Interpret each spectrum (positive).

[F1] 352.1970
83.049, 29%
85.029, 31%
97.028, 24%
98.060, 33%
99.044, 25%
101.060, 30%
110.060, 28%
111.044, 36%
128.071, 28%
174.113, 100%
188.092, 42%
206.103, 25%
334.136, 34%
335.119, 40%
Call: Best ion formula, uncertain: C15H30NO8+. This scan alone may not settle the call. Retention time: 1.0 min.

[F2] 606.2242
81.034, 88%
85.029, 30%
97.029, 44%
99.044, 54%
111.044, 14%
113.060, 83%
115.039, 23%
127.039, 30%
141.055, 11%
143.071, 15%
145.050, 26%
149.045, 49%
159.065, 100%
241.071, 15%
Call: C22H40NO18+; most likely C22H36O18 as [M+NH4]+. No structure assigned. Retention time: 1.0 min.

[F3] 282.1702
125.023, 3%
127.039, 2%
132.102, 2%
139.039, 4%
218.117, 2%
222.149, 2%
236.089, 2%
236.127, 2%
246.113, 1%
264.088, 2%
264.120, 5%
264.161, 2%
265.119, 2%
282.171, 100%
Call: Precursor loses H2O to 264.161, C2H6O to 236.127, C2H4O2 to 222.149. Best ion formula, uncertain: C15H24NO4+. Retention time: 1.0 min.

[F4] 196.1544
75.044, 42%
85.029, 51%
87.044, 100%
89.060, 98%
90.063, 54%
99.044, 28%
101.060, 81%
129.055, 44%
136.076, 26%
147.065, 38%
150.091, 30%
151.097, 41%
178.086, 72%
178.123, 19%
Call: Precursor loses C2H7N to 151.097. Best ion formula, uncertain: C8H22NO4+. Retention time: 1.0 min.

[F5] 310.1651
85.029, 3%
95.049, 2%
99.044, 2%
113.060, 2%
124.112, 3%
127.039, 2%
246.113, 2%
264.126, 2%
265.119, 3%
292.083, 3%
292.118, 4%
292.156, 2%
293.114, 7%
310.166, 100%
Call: Peaks explained: 127.039 C6H7O3+, 124.112 C8H14N+, 85.029 C4H5O2+. Best ion formula, uncertain: C16H24NO5+. Retention time: 1.1 min.

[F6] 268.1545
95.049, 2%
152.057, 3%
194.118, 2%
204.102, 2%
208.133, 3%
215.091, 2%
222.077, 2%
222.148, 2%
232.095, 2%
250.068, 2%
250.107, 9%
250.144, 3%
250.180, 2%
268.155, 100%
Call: Precursor loses H2O to 250.144, CH2O2 to 222.148, C2H4O2 to 208.133. Peaks explained: 250.144 C14H20NO3+, 208.133 C12H18NO2+, 95.049 C6H7O+. Ion formula C14H22NO4+; adduct and structure open. Retention time: 1.2 min.

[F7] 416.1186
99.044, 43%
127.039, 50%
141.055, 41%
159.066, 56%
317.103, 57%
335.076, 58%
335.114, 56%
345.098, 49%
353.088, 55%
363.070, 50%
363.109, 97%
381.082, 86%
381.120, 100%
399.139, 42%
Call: Precursor loses H2O + NH3 to 381.082. Ion formula C17H22NO11+; adduct and structure open. Retention time: 1.2 min.

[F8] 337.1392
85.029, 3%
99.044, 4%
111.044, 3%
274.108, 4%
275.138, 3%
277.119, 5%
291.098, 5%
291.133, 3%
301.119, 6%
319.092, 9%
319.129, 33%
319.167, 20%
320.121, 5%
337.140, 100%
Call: Precursor loses H2O to 319.129, 2 H2O to 301.119, C2H6O to 291.098, C2H4O2 to 277.119. Best ion formula, uncertain: C16H21N2O6+. This scan alone may not settle the call. Retention time: 1.2 min.

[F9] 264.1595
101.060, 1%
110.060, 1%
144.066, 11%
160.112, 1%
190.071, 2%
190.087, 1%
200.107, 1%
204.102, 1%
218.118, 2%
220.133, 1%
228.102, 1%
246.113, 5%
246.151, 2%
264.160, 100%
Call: Precursor loses C2H6O to 218.118. Best ion formula, uncertain: C15H22NO3+. Retention time: 1.2 min.

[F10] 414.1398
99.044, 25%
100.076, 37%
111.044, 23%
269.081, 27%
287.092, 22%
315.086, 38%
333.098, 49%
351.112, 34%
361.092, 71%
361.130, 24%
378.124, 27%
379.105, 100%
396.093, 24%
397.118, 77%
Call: Best ion formula, uncertain: C18H24NO10+. Another ion of the same compound would help confirm this. Retention time: 1.2 min.

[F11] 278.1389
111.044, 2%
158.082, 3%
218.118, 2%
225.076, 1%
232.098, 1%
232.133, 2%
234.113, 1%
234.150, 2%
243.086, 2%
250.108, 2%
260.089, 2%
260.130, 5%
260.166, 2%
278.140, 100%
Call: Precursor loses C2H4 to 250.108, CO2 to 234.150, CH2O2 to 232.133, C2H4O2 to 218.118. Fragments: 232.133 C14H18NO2+, 218.118 C13H16NO2+, 158.082 C7H12NO3+. Ion formula C15H20NO4+; adduct and structure open. Retention time: 1.3 min.

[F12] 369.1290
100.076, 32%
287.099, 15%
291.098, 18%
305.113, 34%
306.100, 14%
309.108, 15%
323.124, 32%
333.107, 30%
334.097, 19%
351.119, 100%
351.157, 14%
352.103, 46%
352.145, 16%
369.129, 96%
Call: Precursor loses NH3 to 352.103, H2O to 351.119, CH2O2 to 323.124, CH2O2 + H2O to 305.113. C16H21N2O8+; most likely C16H20N2O8 as [M+H]+. No structure assigned. This scan alone may not settle the call. Retention time: 1.3 min.

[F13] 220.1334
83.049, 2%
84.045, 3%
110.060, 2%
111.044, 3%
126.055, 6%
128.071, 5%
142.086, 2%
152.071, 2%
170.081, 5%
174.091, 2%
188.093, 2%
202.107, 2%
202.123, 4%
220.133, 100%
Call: Precursor loses H2O to 202.123, C2H6O to 174.091, C5H8 to 152.071, C6H6 to 142.086. C13H18NO2+; most likely C13H17NO2 as [M+H]+. No structure assigned. Retention time: 1.3 min.

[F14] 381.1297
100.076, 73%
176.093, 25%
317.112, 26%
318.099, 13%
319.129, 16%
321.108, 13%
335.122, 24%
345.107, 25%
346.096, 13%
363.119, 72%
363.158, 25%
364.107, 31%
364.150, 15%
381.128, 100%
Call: Precursor loses H2O to 363.119, C2H4O2 to 321.108. Best ion formula, uncertain: C17H21N2O8+. This scan alone may not settle the call. Retention time: 1.3 min.

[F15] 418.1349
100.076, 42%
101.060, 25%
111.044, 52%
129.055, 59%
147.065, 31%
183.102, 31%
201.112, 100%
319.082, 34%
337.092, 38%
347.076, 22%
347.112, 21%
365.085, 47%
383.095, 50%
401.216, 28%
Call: Main product ions: 201.112 C10H17O4+, 129.055 C6H9O3+. Best ion formula, uncertain: C17H24NO11+. Retention time: 1.4 min.

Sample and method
Source given for the study: environmental samples
Instrument: Q Exactive
Study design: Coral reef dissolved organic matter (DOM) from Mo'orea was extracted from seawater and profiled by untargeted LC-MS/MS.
Material: seawater DOM (PPL extract)
Setting: coral reef, Mo'orea
Method: Q Exactive LC-MS/MS, PPL extract
Title: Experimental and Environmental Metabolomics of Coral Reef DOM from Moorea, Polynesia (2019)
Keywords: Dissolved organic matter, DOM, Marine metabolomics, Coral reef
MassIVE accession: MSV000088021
